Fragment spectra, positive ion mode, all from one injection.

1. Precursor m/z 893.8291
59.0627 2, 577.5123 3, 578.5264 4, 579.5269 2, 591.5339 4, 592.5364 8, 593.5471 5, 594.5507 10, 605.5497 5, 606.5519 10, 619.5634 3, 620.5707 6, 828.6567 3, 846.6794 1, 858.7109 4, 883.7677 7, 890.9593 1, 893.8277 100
Best ion formula, uncertain: C56H110NO6+. The selected precursor is its M+1 isotope peak. Retention 653 s.

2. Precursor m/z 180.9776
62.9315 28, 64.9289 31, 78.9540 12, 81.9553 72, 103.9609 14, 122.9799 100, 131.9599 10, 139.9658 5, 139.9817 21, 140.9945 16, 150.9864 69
Likely inorganic or metal-containing ion. Confidence 0.80. Retention 668 s.

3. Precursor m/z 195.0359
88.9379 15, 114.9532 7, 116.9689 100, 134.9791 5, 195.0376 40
Likely inorganic or metal-containing ion. Confidence 0.80. Retention 670 s.

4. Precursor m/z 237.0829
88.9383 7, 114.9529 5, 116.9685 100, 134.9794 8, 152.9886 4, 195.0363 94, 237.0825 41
Likely calcium adduct ion: CaC8H21O3S+. Confidence 0.93. Retention 671 s.

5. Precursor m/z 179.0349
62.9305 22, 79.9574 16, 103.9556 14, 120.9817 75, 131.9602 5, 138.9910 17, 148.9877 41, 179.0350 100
Likely iron adduct ion: FeC3H13N3O2+. Confidence 0.79. Retention 683 s.

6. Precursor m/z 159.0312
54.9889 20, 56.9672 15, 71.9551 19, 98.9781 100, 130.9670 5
Likely inorganic or metal-containing ion. Confidence 0.80. Retention 686 s.

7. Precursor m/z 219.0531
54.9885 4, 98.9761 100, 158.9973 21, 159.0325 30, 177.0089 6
Likely metal adduct ion. Confidence 0.60. Retention 686 s.

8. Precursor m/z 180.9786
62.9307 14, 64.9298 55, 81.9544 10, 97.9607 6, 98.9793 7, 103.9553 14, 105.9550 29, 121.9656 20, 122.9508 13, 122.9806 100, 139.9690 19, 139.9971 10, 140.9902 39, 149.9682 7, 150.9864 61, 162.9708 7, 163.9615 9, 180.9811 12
Likely inorganic or metal-containing ion. Confidence 0.80. Retention 693 s.

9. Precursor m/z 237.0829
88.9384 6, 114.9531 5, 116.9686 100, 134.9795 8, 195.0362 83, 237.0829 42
Likely calcium adduct ion: CaC8H21O3S+. Confidence 0.93. Retention 694 s.

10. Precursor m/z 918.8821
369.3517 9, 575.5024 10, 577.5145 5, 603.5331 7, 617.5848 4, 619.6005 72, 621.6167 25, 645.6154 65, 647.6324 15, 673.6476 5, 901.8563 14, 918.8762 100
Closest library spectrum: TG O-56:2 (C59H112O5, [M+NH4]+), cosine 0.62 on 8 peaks; too weak to name it. Retention 695 s.

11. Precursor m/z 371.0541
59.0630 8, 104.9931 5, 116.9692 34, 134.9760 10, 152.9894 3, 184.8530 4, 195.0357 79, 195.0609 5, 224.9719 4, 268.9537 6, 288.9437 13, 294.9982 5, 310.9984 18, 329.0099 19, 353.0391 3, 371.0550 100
Likely metal adduct ion. Confidence 0.78. Retention 697 s.

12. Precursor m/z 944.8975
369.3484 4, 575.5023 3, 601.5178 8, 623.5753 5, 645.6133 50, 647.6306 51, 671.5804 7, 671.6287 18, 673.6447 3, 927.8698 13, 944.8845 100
Best ion formula, uncertain: C61H118NO5+. Another ion of the same compound would help confirm this. Retention 698 s.

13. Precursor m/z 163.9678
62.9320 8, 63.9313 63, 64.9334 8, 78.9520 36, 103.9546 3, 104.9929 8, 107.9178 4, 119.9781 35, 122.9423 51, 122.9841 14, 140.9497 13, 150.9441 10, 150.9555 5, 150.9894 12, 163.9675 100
Likely inorganic or metal-containing ion. Confidence 0.80. Retention 699 s.

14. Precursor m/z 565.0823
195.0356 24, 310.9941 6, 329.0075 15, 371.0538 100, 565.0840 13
Formula candidates: C16H27N2O16P2+, score 0.44. Retention 704 s.

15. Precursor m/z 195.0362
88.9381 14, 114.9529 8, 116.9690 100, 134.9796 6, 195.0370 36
Likely inorganic or metal-containing ion. Confidence 0.80. Retention 706 s.

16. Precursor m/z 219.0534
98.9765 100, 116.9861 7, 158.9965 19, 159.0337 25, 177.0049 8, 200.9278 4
Likely metal adduct ion. Confidence 0.60. Retention 707 s.

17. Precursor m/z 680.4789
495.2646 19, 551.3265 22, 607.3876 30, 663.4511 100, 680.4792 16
Best ion formula, uncertain: C42H67NO4P+. This spectrum alone may not be enough to confirm it. Retention 780 s.

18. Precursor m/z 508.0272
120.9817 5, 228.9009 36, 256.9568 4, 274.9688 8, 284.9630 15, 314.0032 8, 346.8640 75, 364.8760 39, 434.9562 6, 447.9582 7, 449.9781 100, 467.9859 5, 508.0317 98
Likely inorganic or metal-containing ion. Confidence 0.80. Retention 799 s.

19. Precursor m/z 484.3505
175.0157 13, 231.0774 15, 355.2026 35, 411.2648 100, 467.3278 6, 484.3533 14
Formula candidates: C25H52NNaO4P+, score 0.13. Retention 910 s.

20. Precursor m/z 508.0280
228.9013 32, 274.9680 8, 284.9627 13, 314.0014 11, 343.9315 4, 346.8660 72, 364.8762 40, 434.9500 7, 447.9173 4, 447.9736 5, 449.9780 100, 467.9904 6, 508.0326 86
Likely inorganic or metal-containing ion. Confidence 0.80. Retention 936 s.

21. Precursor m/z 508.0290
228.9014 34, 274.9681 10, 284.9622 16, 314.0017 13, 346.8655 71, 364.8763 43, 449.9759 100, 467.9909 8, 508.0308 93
Likely inorganic or metal-containing ion. Confidence 0.80. Retention 1023 s.

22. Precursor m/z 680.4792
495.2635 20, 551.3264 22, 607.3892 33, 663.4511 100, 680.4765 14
Best ion formula, uncertain: C42H67NO4P+. This scan alone may not settle the call. Retention 1046 s.

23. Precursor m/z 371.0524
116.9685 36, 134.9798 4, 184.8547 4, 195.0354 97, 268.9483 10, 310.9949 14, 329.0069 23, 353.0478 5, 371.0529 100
Likely metal adduct ion. Confidence 0.78. Retention 1070 s.

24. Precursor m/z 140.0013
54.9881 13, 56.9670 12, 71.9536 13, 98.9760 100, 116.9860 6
Likely inorganic or metal-containing ion. Confidence 0.80. Retention 1079 s.

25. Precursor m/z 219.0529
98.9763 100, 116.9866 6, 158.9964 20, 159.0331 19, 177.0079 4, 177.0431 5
Likely metal adduct ion. Confidence 0.60. Retention 1085 s.

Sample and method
Run type: pooled QC
Method: positive ion mode
Study: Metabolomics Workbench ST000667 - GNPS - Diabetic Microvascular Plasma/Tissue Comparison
